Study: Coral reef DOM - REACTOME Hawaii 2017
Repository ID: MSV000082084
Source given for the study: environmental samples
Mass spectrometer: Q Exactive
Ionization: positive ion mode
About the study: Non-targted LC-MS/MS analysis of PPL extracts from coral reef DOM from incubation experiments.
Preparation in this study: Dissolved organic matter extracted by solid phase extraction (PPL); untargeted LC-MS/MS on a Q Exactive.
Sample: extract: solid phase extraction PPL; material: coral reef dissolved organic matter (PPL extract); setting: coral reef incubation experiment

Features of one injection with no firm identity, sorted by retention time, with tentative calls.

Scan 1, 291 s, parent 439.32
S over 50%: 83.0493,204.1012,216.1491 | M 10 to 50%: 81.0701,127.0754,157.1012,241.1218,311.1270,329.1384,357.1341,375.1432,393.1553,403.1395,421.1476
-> By mass alone: 157.1012 C12H13+, 127.0754 C7H11O2+, 83.0493 C5H7O+, 81.0701 C6H9+.

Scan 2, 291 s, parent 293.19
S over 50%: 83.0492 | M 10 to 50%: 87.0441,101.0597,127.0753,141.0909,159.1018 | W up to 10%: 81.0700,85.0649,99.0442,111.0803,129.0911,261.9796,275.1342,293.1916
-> By mass alone: 159.1018 C8H15O3+, 129.0911 C7H13O2+, 101.0597 C5H9O2+, 87.0441 C4H7O2+, 85.0649 C5H9O+, 83.0492 C5H7O+, 81.0700 C6H9+.

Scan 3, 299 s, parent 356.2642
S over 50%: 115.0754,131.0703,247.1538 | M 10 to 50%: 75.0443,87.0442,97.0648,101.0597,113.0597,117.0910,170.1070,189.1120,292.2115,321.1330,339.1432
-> By mass alone: 131.0703 C6H11O3+, 117.0910 C6H13O2+, 115.0754 C6H11O2+, 113.0597 C6H9O2+, 101.0597 C5H9O2+, 97.0648 C6H9O+, 87.0442 C4H7O2+, 75.0443 C3H7O2+.

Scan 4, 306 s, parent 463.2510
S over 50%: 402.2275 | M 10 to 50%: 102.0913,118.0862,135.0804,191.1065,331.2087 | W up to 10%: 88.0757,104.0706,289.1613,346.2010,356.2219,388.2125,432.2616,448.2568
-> By mass alone: 135.0804 C9H11O+, 118.0862 C5H12NO2+, 104.0706 C4H10NO2+, 102.0913 C5H12NO+.

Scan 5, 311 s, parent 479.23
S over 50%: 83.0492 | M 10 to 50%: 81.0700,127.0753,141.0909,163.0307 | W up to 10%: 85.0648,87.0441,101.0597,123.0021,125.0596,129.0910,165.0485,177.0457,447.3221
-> By mass alone: 141.0909 C8H13O2+, 129.0910 C7H13O2+, 127.0753 C7H11O2+, 125.0596 C7H9O2+, 101.0597 C5H9O2+, 87.0441 C4H7O2+, 85.0648 C5H9O+, 83.0492 C5H7O+, 81.0700 C6H9+.

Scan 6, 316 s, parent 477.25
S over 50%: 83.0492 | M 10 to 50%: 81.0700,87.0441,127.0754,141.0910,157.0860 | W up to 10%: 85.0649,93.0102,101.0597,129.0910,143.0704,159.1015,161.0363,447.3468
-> By mass alone: 159.1015 C8H15O3+, 157.0860 C8H13O3+, 141.0910 C8H13O2+, 129.0910 C7H13O2+, 127.0754 C7H11O2+, 101.0597 C5H9O2+, 87.0441 C4H7O2+, 85.0649 C5H9O+, 83.0492 C5H7O+, 81.0700 C6H9+.

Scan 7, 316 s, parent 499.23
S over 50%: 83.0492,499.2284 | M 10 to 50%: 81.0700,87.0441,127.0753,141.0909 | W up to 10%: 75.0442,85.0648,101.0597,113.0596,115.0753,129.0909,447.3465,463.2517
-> By mass alone: 141.0909 C8H13O2+, 129.0909 C7H13O2+, 127.0753 C7H11O2+, 115.0753 C6H11O2+, 113.0596 C6H9O2+, 101.0597 C5H9O2+, 87.0441 C4H7O2+, 85.0648 C5H9O+, 83.0492 C5H7O+, 81.0700 C6H9+, 75.0442 C3H7O2+.

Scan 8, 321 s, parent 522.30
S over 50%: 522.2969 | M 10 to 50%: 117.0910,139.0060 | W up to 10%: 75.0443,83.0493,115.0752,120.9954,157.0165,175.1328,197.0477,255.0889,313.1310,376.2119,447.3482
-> By mass alone: 117.0910 C6H13O2+, 115.0752 C6H11O2+, 83.0493 C5H7O+, 75.0443 C3H7O2+.

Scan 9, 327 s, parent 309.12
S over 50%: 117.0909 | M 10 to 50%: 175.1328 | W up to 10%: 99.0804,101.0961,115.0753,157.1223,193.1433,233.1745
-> By mass alone: 117.0909 C6H13O2+, 115.0753 C6H11O2+, 99.0804 C6H11O+.

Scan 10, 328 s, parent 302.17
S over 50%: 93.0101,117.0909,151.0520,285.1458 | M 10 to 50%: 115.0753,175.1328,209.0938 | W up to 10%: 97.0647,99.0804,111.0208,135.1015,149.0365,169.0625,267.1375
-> By mass alone: 117.0909 C6H13O2+, 115.0753 C6H11O2+.

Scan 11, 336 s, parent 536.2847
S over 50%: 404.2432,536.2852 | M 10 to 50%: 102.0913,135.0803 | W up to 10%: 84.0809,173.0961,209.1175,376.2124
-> By mass alone: 135.0803 C9H11O+, 102.0913 C5H12NO+, 84.0809 C5H10N+.

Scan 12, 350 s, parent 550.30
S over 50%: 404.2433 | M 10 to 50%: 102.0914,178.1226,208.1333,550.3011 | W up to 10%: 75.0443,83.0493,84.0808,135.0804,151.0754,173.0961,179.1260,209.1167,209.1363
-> By mass alone: 135.0804 C9H11O+, 102.0914 C5H12NO+, 75.0443 C3H7O2+.

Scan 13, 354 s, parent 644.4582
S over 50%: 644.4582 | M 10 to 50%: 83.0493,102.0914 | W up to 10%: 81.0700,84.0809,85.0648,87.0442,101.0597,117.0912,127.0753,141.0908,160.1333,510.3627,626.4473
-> By mass alone: 160.1333 C8H18NO2+, 127.0753 C7H11O2+, 102.0914 C5H12NO+, 84.0809 C5H10N+, 83.0493 C5H7O+.

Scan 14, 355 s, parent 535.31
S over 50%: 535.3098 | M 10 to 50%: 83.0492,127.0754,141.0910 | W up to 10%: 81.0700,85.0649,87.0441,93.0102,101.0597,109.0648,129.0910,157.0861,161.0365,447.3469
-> By mass alone: 157.0861 C8H13O3+, 141.0910 C8H13O2+, 129.0910 C7H13O2+, 127.0754 C7H11O2+, 109.0648 C7H9O+, 101.0597 C5H9O2+, 87.0441 C4H7O2+, 85.0649 C5H9O+, 83.0492 C5H7O+, 81.0700 C6H9+.

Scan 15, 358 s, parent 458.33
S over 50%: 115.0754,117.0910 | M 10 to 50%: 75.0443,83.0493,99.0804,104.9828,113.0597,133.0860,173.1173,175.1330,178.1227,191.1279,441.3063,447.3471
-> By mass alone: 173.1173 C9H17O3+, 133.0860 C6H13O3+, 117.0910 C6H13O2+, 115.0754 C6H11O2+, 113.0597 C6H9O2+, 99.0804 C6H11O+, 83.0493 C5H7O+, 75.0443 C3H7O2+.

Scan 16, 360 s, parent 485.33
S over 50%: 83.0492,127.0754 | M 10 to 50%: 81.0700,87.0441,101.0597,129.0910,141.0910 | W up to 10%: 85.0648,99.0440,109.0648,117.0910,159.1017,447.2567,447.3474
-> By mass alone: 159.1017 C8H15O3+, 141.0910 C8H13O2+, 129.0910 C7H13O2+, 127.0754 C7H11O2+, 117.0910 C6H13O2+, 109.0648 C7H9O+, 101.0597 C5H9O2+, 99.0440 C5H7O2+, 87.0441 C4H7O2+, 85.0648 C5H9O+, 83.0492 C5H7O+, 81.0700 C6H9+.

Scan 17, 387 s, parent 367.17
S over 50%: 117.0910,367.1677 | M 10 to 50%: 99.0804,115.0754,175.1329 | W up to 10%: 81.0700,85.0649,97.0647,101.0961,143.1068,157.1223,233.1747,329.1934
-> By mass alone: 157.1223 C9H17O2+, 117.0910 C6H13O2+, 115.0754 C6H11O2+, 101.0961 C6H13O+, 99.0804 C6H11O+, 85.0649 C5H9O+, 81.0700 C6H9+.

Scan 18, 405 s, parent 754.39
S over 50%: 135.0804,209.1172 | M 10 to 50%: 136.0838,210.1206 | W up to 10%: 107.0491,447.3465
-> By mass alone: 135.0804 C9H11O+.

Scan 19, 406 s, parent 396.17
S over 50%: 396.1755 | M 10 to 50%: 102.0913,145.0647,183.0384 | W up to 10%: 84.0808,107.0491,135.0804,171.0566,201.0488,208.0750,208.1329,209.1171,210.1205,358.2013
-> By mass alone: 135.0804 C9H11O+, 107.0491 C7H7O+, 102.0913 C5H12NO+, 84.0808 C5H10N+.

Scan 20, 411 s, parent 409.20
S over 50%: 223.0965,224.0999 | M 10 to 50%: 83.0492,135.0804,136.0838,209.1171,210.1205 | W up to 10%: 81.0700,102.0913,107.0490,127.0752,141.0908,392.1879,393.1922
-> By mass alone: 135.0804 C9H11O+, 83.0492 C5H7O+.

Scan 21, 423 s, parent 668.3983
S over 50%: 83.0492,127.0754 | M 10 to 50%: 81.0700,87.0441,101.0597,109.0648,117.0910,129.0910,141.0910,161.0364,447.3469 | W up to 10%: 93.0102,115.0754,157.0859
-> By mass alone: 157.0859 C8H13O3+, 141.0910 C8H13O2+, 129.0910 C7H13O2+, 127.0754 C7H11O2+, 117.0910 C6H13O2+, 115.0754 C6H11O2+, 109.0648 C7H9O+, 101.0597 C5H9O2+, 87.0441 C4H7O2+, 83.0492 C5H7O+, 81.0700 C6H9+.

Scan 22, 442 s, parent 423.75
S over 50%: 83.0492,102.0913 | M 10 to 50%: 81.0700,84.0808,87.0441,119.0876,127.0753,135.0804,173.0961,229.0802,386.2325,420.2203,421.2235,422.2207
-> By mass alone: 135.0804 C9H11O+, 127.0753 C7H11O2+, 102.0913 C5H12NO+, 87.0441 C4H7O2+, 84.0808 C5H10N+, 83.0492 C5H7O+, 81.0700 C6H9+.

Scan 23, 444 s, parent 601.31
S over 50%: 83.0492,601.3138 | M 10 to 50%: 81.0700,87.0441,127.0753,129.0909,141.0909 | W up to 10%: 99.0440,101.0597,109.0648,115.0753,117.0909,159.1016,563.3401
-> By mass alone: 159.1016 C8H15O3+, 141.0909 C8H13O2+, 129.0909 C7H13O2+, 127.0753 C7H11O2+, 117.0909 C6H13O2+, 115.0753 C6H11O2+, 109.0648 C7H9O+, 101.0597 C5H9O2+, 99.0440 C5H7O2+, 87.0441 C4H7O2+, 83.0492 C5H7O+, 81.0700 C6H9+.

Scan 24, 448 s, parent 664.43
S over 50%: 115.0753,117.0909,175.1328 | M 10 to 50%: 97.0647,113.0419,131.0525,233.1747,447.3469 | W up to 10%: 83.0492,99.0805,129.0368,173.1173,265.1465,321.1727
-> By mass alone: 173.1173 C9H17O3+, 117.0909 C6H13O2+, 115.0753 C6H11O2+, 99.0805 C6H11O+, 97.0647 C6H9O+, 83.0492 C5H7O+.

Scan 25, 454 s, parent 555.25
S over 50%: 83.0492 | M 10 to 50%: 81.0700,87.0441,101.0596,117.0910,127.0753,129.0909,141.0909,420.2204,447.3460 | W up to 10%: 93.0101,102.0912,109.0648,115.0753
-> By mass alone: 141.0909 C8H13O2+, 129.0909 C7H13O2+, 127.0753 C7H11O2+, 117.0910 C6H13O2+, 115.0753 C6H11O2+, 109.0648 C7H9O+, 102.0912 C5H12NO+, 101.0596 C5H9O2+, 87.0441 C4H7O2+, 83.0492 C5H7O+, 81.0700 C6H9+.

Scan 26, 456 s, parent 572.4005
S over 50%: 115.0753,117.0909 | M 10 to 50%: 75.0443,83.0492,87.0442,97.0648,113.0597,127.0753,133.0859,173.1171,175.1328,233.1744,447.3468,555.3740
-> By mass alone: 173.1171 C9H17O3+, 133.0859 C6H13O3+, 127.0753 C7H11O2+, 117.0909 C6H13O2+, 115.0753 C6H11O2+, 113.0597 C6H9O2+, 97.0648 C6H9O+, 87.0442 C4H7O2+, 83.0492 C5H7O+, 75.0443 C3H7O2+.

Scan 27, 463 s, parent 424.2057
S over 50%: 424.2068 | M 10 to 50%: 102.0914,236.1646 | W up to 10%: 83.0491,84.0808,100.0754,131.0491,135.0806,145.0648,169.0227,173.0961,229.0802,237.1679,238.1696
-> By mass alone: 135.0806 C9H11O+, 102.0914 C5H12NO+, 84.0808 C5H10N+, 83.0491 C5H7O+.

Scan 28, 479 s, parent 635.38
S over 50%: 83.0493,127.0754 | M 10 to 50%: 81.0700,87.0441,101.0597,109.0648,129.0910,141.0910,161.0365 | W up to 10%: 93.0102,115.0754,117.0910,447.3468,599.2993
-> By mass alone: 141.0910 C8H13O2+, 129.0910 C7H13O2+, 127.0754 C7H11O2+, 117.0910 C6H13O2+, 115.0754 C6H11O2+, 109.0648 C7H9O+, 101.0597 C5H9O2+, 87.0441 C4H7O2+, 83.0493 C5H7O+, 81.0700 C6H9+.

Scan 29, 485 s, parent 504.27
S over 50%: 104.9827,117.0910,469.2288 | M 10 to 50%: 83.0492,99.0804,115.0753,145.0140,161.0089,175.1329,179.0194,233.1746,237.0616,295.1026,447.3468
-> By mass alone: 117.0910 C6H13O2+, 115.0753 C6H11O2+, 99.0804 C6H11O+, 83.0492 C5H7O+.
